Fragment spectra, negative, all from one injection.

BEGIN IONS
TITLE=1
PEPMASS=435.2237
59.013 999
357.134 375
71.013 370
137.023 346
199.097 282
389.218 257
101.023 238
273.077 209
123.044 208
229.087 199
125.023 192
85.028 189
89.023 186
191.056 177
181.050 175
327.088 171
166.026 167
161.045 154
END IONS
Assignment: Tentative composition C20H35O10-. CE 27.5.

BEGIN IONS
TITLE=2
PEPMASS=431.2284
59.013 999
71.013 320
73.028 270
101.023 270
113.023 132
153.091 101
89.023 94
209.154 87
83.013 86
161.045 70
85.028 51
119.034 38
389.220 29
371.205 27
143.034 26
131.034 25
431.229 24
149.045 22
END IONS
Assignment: Tentative composition C21H35O9-. This spectrum alone may not be enough to confirm it. CE 27.5.

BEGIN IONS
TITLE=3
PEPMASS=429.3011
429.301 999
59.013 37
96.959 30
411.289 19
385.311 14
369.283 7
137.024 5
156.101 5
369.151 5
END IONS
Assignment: Composition C27H41O4-; not identified further. CE 27.5.

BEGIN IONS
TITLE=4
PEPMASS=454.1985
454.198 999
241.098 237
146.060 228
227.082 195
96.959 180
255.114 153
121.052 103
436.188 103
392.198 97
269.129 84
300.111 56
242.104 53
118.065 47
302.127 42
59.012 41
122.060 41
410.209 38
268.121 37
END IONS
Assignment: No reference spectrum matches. No formula scored well. Precursor loses CO2 to 410.209. Small ions: 121.052 C5H5N4-. CE 27.5.

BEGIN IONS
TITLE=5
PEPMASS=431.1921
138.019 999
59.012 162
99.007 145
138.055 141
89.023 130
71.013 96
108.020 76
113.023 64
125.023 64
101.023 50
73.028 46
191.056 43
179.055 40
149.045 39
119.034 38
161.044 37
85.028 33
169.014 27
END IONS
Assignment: Composition C20H31O10-; not identified further. Much of the strong signal is not assigned to this ion. CE 27.5.

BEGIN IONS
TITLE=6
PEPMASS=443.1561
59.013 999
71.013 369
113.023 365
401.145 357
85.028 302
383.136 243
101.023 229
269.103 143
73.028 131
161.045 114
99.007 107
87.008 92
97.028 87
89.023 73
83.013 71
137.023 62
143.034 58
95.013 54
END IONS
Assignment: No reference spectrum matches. No formula scored well. Precursor loses C2H2O to 401.145, C2H4O2 to 383.136. CE 27.5.

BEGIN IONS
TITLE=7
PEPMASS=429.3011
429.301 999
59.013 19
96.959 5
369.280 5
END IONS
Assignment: Composition C27H41O4-; not identified further. CE 27.5.

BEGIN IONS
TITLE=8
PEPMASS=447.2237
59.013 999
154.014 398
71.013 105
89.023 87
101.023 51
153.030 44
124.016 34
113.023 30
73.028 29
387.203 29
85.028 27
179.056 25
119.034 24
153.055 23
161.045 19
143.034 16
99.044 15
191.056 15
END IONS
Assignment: Tentative composition C21H35O10-. This spectrum alone may not be enough to confirm it. CE 27.5.

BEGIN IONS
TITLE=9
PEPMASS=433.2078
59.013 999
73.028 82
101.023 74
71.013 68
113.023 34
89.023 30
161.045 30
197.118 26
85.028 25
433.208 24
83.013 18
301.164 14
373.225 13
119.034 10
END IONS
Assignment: Composition C20H33O10-; not identified further. CE 27.5.

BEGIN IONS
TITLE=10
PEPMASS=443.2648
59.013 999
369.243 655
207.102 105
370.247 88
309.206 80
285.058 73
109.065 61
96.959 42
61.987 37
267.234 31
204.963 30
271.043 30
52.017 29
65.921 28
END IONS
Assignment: Tentative composition C23H39O8-. CE 27.5.

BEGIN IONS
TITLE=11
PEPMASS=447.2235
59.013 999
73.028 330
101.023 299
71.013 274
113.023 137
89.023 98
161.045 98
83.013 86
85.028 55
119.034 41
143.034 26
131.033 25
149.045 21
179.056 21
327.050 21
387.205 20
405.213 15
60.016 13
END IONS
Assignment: Tentative composition C21H35O10-. This spectrum alone may not be enough to confirm it. CE 27.5.

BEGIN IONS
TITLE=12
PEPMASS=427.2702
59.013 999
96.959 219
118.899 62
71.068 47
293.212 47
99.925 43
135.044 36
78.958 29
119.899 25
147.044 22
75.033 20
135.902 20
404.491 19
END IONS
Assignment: Tentative composition C23H39O7-. CE 27.5.

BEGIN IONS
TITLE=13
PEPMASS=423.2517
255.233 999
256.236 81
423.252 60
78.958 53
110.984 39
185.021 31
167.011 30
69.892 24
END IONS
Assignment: [M-H]- of C20H41O7P; a weak lead is CCCCCCCCCCCCCCCC(=O)OCC(O)COP(=O)(O)OC or something close to it. Estimated probability 0.56. CE 27.5.
Peak assignments: 255.233 C16H31O2- | 423.252 C20H40O7P- precursor
Possible structures for C20H41O7P [M-H]- (probability): CCCCCCCCCCCCCCCC(=O)OCC(O)COP(=O)(O)OC 56% | CCCCCCCCCCCCCCCC(=O)OC(CO)COP(=O)(O)OC (in silico) 4% | (2-methoxy-3-phosphonooxypropyl) hexadecanoate, CCCCCCCCCCCCCCCC(=O)OCC(COP(=O)(O)O)OC 4% | not listed 36%

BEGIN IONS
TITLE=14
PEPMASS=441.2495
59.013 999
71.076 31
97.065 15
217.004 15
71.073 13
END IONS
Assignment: Tentative composition C23H37O8-. CE 27.5.

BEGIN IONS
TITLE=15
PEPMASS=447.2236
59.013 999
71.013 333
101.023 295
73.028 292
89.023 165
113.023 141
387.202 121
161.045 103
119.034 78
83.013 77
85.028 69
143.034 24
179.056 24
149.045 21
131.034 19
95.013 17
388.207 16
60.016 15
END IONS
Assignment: Tentative composition C21H35O10-. This spectrum alone may not be enough to confirm it. CE 27.5.

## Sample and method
Source given for the study: Artocarpus heterophyllus
Mass spectrometer: Q Exactive
Study: Reference metabolome of Artocarpus heterophyllus, several tissues, redundant spectra removed
